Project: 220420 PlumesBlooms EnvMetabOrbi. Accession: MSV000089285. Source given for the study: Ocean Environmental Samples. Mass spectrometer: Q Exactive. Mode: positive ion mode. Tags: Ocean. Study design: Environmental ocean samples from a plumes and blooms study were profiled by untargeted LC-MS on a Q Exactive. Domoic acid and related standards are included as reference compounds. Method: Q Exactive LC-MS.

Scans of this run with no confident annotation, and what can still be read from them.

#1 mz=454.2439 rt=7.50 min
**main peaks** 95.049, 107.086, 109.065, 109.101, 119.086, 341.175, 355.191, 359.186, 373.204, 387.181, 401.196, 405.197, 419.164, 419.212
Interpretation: Composition C23H36NO8+; not identified further. Estimated probability 0.99.
Assigned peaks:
- 401.196 C23H29O6+ (2 H2O + NH3 lost)
- 387.181 C22H27O6+ (CH9NO2 lost)
- 359.186 C21H27O5+ (C2H9NO3 lost)
- 355.191 C22H27O4+ (CH9NO4 lost)
- 341.175 C21H25O4+
- 119.086 C9H11+
- 109.101 C8H13+
- 109.065 C7H9O+
- 107.086 C8H11+
- 95.049 C6H7O+

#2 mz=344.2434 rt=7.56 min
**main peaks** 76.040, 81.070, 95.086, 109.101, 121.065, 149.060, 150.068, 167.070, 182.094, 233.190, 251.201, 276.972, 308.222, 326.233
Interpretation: Likely formula C18H33NO5 ([M+H]+, ion C18H34NO5+). Estimated probability 0.83.
Assigned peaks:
- 326.233 C18H32NO4+ (H2O lost)
- 308.222 C18H30NO3+ (2 H2O lost)
- 251.201 C16H27O2+ (C2H7NO3 lost)
- 233.190 C16H25O+
- 182.094 C10H14O3+•
- 167.070 C9H11O3+
- 150.068 C9H10O2+•
- 149.060 C9H9O2+
- 121.065 C8H9O+
- 109.101 C8H13+
- 95.086 C7H11+
- 81.070 C6H9+
- 76.040 C2H6NO2+

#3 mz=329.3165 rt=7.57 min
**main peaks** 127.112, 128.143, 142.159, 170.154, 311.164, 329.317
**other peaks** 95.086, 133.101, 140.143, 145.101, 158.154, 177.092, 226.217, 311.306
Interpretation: Composition C19H41N2O2+; not identified further. This scan alone may not settle the call. Estimated probability 0.94.
Assigned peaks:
- 329.317 precursor
- 311.306 C19H39N2O+ (H2O lost)
- 226.217 C14H28NO+
- 170.154 C10H20NO+
- 158.154 C9H20NO+
- 145.101 C11H13+
- 142.159 C9H20N+
- 140.143 C9H18N+
- 133.101 C10H13+
- 128.143 C8H18N+
- 127.112 C8H15O+
- 95.086 C7H11+

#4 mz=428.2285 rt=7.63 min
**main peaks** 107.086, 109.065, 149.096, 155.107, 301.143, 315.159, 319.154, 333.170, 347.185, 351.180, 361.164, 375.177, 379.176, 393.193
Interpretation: Composition C21H34NO8+; not identified further. Estimated probability 1.00.
Assigned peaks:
- 379.176 C20H27O7+ (CH7NO lost)
- 361.164 C20H25O6+ (CH9NO2 lost)
- 351.180 C19H27O6+ (C2H7NO2 lost)
- 347.185 C20H27O5+ (CH7NO3 lost)
- 333.170 C19H25O5+ (C2H9NO3 lost)
- 319.154 C18H23O5+
- 315.159 C19H23O4+
- 301.143 C18H21O4+
- 155.107 C9H15O2+
- 149.096 C10H13O+
- 109.065 C7H9O+
- 107.086 C8H11+

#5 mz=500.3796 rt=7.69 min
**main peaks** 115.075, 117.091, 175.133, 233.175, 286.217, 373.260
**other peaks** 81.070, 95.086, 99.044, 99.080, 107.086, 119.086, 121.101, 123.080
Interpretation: [M+NH4]+ of C24H50O9; best candidate, uncertain: PPG (8), CC(O)COC(C)COC(C)COC(C)COC(C)COC(C)COC(C)COC(C)CO. Estimated probability 0.54.
Assigned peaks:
- 233.175 C12H25O4+
- 175.133 C9H19O3+
- 123.080 C8H11O+
- 121.101 C9H13+
- 119.086 C9H11+
- 117.091 C6H13O2+
- 115.075 C6H11O2+
- 107.086 C8H11+
- 99.080 C6H11O+
- 99.044 C5H7O2+
- 95.086 C7H11+
- 81.070 C6H9+
Structure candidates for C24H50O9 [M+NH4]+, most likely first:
- 0.54 PPG (8), CC(O)COC(C)COC(C)COC(C)COC(C)COC(C)COC(C)COC(C)CO
- 0.46 none of these

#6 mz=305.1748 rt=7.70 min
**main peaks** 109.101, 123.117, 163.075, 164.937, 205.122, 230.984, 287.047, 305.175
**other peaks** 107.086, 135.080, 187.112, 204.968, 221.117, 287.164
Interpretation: Composition C18H25O4+; not identified further. Estimated probability 0.99.
Assigned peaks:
- 305.175 precursor
- 287.164 C18H23O3+ (H2O lost)
- 221.117 C13H17O3+ (C5H8O lost)
- 205.122 C13H17O2+
- 187.112 C13H15O+
- 163.075 C10H11O2+
- 135.080 C9H11O+
- 123.117 C9H15+
- 109.101 C8H13+
- 107.086 C8H11+

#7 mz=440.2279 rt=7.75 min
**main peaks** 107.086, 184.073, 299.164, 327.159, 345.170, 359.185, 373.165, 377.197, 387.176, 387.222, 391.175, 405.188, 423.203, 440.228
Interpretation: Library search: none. No confident formula. Fragments with one fitting formula: 107.086 C8H11+.

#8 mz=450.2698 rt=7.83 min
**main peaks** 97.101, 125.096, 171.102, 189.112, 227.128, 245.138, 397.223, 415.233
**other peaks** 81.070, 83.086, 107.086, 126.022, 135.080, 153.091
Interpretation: Tentative composition C21H40NO9+.
Assigned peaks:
- 415.233 C21H35O8+ (H2O + NH3 lost)
- 397.223 C21H33O7+ (2 H2O + NH3 lost)
- 245.138 C12H21O5+
- 227.128 C12H19O4+
- 189.112 C9H17O4+
- 171.102 C9H15O3+
- 153.091 C9H13O2+
- 135.080 C9H11O+
- 125.096 C8H13O+
- 107.086 C8H11+
- 97.101 C7H13+
- 83.086 C6H11+

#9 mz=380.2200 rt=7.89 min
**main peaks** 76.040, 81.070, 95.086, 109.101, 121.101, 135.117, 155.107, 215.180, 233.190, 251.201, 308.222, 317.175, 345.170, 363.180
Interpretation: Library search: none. No confident formula. Fragments with one fitting formula: 155.107 C9H15O2+, 135.117 C10H15+, 121.101 C9H13+, 109.101 C8H13+, 95.086 C7H11+, 81.070 C6H9+, 76.040 C2H6NO2+.

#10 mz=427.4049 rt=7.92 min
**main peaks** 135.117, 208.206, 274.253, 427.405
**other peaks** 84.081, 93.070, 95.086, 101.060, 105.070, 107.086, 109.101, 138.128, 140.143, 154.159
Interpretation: Likely formula C29H50N2 ([M+H]+, ion C29H51N2+). Estimated probability 0.77.
Assigned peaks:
- 427.405 precursor
- 274.253 C19H32N+
- 208.206 C14H26N+
- 154.159 C10H20N+
- 140.143 C9H18N+
- 138.128 C9H16N+
- 135.117 C10H15+
- 109.101 C8H13+
- 107.086 C8H11+
- 93.070 C7H9+
- 84.081 C5H10N+

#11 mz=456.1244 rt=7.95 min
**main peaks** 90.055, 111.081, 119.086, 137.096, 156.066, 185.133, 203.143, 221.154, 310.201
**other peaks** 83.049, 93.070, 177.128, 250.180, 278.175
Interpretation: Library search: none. No confident formula. Fragments with one fitting formula: 156.066 C7H10NO3+, 137.096 C9H13O+, 119.086 C9H11+, 111.081 C7H11O+, 93.070 C7H9+, 90.055 C3H8NO2+, 83.049 C5H7O+.

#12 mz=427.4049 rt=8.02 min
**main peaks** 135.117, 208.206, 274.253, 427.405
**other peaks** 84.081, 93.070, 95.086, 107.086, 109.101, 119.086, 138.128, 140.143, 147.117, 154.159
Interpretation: Likely formula C29H50N2 ([M+H]+, ion C29H51N2+). Estimated probability 0.78.
Assigned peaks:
- 427.405 precursor
- 274.253 C19H32N+
- 208.206 C14H26N+
- 154.159 C10H20N+
- 147.117 C11H15+
- 140.143 C9H18N+
- 138.128 C9H16N+
- 135.117 C10H15+
- 119.086 C9H11+
- 109.101 C8H13+
- 107.086 C8H11+
- 95.086 C7H11+
- 93.070 C7H9+
- 84.081 C5H10N+

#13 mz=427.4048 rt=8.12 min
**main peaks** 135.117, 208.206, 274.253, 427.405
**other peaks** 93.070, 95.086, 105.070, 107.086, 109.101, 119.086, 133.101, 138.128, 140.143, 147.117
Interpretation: Likely formula C29H50N2 ([M+H]+, ion C29H51N2+). Estimated probability 0.78.
Assigned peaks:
- 427.405 precursor
- 274.253 C19H32N+
- 208.206 C14H26N+
- 147.117 C11H15+
- 140.143 C9H18N+
- 138.128 C9H16N+
- 135.117 C10H15+
- 133.101 C10H13+
- 119.086 C9H11+
- 109.101 C8H13+
- 107.086 C8H11+
- 105.070 C8H9+
- 95.086 C7H11+
- 93.070 C7H9+

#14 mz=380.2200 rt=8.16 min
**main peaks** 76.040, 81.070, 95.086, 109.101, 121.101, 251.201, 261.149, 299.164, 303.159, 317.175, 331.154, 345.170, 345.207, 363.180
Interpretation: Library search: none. No confident formula. Fragments with one fitting formula: 121.101 C9H13+, 109.101 C8H13+, 95.086 C7H11+, 81.070 C6H9+, 76.040 C2H6NO2+.

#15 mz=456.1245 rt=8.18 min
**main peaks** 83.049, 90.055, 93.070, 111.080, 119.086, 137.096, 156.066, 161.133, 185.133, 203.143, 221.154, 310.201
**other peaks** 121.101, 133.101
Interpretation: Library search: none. No confident formula. Fragments with one fitting formula: 161.133 C12H17+, 156.066 C7H10NO3+, 137.096 C9H13O+, 133.101 C10H13+, 121.101 C9H13+, 119.086 C9H11+, 111.080 C7H11O+, 93.070 C7H9+, 90.055 C3H8NO2+, 83.049 C5H7O+.

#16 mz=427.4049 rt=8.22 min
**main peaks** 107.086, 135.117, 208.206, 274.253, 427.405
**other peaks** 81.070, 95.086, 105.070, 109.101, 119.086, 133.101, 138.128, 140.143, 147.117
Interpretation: Likely formula C29H50N2 ([M+H]+, ion C29H51N2+). Estimated probability 0.78.
Assigned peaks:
- 427.405 precursor
- 274.253 C19H32N+
- 208.206 C14H26N+
- 147.117 C11H15+
- 140.143 C9H18N+
- 138.128 C9H16N+
- 135.117 C10H15+
- 133.101 C10H13+
- 119.086 C9H11+
- 109.101 C8H13+
- 107.086 C8H11+
- 105.070 C8H9+
- 95.086 C7H11+
- 81.070 C6H9+

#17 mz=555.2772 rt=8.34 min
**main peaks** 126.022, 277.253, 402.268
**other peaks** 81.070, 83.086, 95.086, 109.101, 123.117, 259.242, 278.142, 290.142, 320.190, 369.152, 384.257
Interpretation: Likely formula C24H46N2O8S2 ([M+H]+, ion C24H47N2O8S2+). Estimated probability 0.76.
Assigned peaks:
- 402.268 C21H40NO4S+
- 384.257 C21H38NO3S+
- 369.152 C14H29N2O5S2+
- 320.190 C15H30NO4S+
- 290.142 C13H24NO4S+
- 278.142 C12H24NO4S+
- 277.253 C19H33O+
- 259.242 C19H31+
- 126.022 C2H8NO3S+
- 123.117 C9H15+
- 109.101 C8H13+
- 95.086 C7H11+
- 83.086 C6H11+
- 81.070 C6H9+

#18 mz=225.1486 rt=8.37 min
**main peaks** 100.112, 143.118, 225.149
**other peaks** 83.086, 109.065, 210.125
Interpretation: Composition C13H21O3+; not identified further. This scan alone may not settle the call.

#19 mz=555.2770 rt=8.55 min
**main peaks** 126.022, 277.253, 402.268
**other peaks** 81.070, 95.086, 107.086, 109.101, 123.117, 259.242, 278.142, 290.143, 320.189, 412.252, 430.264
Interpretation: Likely formula C24H46N2O8S2 ([M+H]+, ion C24H47N2O8S2+). Estimated probability 0.76.
Assigned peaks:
- 430.264 C22H40NO5S+
- 412.252 C22H38NO4S+
- 402.268 C21H40NO4S+
- 320.189 C15H30NO4S+
- 290.143 C13H24NO4S+
- 278.142 C12H24NO4S+
- 277.253 C19H33O+
- 259.242 C19H31+
- 126.022 C2H8NO3S+
- 123.117 C9H15+
- 109.101 C8H13+
- 107.086 C8H11+
- 95.086 C7H11+
- 81.070 C6H9+

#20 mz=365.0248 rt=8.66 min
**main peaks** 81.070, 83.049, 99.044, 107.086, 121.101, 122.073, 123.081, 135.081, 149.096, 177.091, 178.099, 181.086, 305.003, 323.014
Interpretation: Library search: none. Ranked ion formulas (unconfirmed): C17H14ClO5S+ (score 0.12, explains 100%); C14H14BrN4O3+ (score 0.08, explains 100%). Precursor loses C2H2O to 323.014, C2H4O2 to 305.003. Fragments with one fitting formula: 149.096 C10H13O+, 135.081 C9H11O+, 123.081 C8H11O+, 121.101 C9H13+, 107.086 C8H11+, 99.044 C5H7O2+, 83.049 C5H7O+, 81.070 C6H9+.

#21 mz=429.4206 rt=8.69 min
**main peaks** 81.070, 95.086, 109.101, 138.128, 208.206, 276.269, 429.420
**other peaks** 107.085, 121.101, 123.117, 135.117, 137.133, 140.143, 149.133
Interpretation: [M+H]+ of C29H52N2; a weak lead is CC(C)=CCNCCCCN(CC=C(C)C)CC1C(C)=CCC2C(C)(C)CCCC12C or something close to it. Estimated probability 0.51.
Assigned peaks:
- 429.420 precursor
- 276.269 C19H34N+
- 208.206 C14H26N+
- 149.133 C11H17+
- 140.143 C9H18N+
- 138.128 C9H16N+
- 137.133 C10H17+
- 135.117 C10H15+
- 123.117 C9H15+
- 121.101 C9H13+
- 109.101 C8H13+
- 107.085 C8H11+
- 95.086 C7H11+
- 81.070 C6H9+
Structure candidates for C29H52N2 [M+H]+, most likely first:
- 0.19 CC(C)=CCNCCCCN(CC=C(C)C)CC1C(C)=CCC2C(C)(C)CCCC12C
- 0.10 CC(C)=CCCC(C)=CCCC(C)=CCNCCCCNCC=C(C)CCC=C(C)C (in silico)
- 0.71 none of these

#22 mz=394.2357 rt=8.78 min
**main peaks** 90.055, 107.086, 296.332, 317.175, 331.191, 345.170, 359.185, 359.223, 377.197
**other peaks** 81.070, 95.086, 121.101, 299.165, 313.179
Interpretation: Tentative composition C20H37KNO4+. Another ion of the same compound would help confirm this. Estimated probability 0.50.
Assigned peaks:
- 359.223 C20H34KNO2+•
- 331.191 C18H30KNO2+•
- 317.175 C17H28KNO2+•
- 299.165 C17H26KNO+•
- 121.101 C9H13+
- 107.086 C8H11+
- 95.086 C7H11+
- 90.055 C3H8NO2+
- 81.070 C6H9+

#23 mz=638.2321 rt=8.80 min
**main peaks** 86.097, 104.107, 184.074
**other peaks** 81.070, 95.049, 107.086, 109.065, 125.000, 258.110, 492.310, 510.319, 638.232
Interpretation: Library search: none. Ranked ion formulas (unconfirmed): C30H37N3NaO11+ (score 0.30, explains 89%). Fragments with one fitting formula: 104.107 C5H14NO+, 86.097 C5H12N+.

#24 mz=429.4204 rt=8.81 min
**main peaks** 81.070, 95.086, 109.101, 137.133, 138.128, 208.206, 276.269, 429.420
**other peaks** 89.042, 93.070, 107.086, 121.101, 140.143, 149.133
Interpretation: [M+H]+ of C29H52N2; a weak lead is CC(C)=CCNCCCCN(CC=C(C)C)CC1C(C)=CCC2C(C)(C)CCCC12C or something close to it. Estimated probability 0.50.
Assigned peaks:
- 429.420 precursor
- 276.269 C19H34N+
- 208.206 C14H26N+
- 149.133 C11H17+
- 140.143 C9H18N+
- 138.128 C9H16N+
- 137.133 C10H17+
- 121.101 C9H13+
- 109.101 C8H13+
- 107.086 C8H11+
- 95.086 C7H11+
- 93.070 C7H9+
- 81.070 C6H9+
Structure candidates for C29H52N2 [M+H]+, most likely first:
- 0.19 CC(C)=CCNCCCCN(CC=C(C)C)CC1C(C)=CCC2C(C)(C)CCCC12C
- 0.10 CC(C)=CCCC(C)=CCCC(C)=CCNCCCCNCC=C(C)CCC=C(C)C (in silico)
- 0.71 none of these

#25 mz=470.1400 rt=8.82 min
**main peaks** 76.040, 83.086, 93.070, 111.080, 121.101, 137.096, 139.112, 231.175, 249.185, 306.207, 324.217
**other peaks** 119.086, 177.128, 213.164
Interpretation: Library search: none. No confident formula. Fragments with one fitting formula: 139.112 C9H15O+, 137.096 C9H13O+, 121.101 C9H13+, 119.086 C9H11+, 111.080 C7H11O+, 93.070 C7H9+, 83.086 C6H11+, 76.040 C2H6NO2+.

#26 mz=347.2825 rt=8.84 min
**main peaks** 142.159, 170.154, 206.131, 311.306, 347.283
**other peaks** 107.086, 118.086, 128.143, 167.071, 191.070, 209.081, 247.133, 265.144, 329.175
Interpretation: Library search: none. No confident formula. Precursor loses HCl to 311.306. Fragments with one fitting formula: 170.154 C10H20NO+, 142.159 C9H20N+, 128.143 C8H18N+, 118.086 C5H12NO2+.

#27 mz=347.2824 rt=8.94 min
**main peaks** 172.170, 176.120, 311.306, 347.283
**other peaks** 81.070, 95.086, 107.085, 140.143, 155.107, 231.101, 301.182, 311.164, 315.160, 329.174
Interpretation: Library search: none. No confident formula. Precursor loses HCl to 311.306. Fragments with one fitting formula: 172.170 C10H22NO+, 140.143 C9H18N+.

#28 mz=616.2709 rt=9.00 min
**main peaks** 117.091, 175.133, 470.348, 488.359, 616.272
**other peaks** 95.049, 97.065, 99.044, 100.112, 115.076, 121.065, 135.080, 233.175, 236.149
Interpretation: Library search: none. No confident formula. Fragments with one fitting formula: 135.080 C9H11O+, 121.065 C8H9O+, 117.091 C6H13O2+, 115.076 C6H11O2+, 100.112 C6H14N+, 99.044 C5H7O2+, 95.049 C6H7O+.

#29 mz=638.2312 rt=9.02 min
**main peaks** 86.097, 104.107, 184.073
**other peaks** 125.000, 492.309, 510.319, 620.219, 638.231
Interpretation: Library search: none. No confident formula. Fragments with one fitting formula: 104.107 C5H14NO+, 86.097 C5H12N+.
